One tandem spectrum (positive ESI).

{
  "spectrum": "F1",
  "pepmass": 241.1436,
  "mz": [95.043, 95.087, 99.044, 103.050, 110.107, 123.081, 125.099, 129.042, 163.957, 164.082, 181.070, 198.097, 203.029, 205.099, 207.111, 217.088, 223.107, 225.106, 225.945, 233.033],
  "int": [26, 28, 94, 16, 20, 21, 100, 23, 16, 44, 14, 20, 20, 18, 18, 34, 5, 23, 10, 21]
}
Mass differences fit C6H10O4 to 95.087. Small ions: 95.087 C7H11+. Eluted at 2.8 min.

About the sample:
Source given for the study: environmental samples
Mass spectrometer: maXis
Study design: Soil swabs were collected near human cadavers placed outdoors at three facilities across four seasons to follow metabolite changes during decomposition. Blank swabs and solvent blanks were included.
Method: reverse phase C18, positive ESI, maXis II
Treatment: cadaver decomposition
Material: soil swab near human cadaver
Setting: temperate forest facility
Dataset: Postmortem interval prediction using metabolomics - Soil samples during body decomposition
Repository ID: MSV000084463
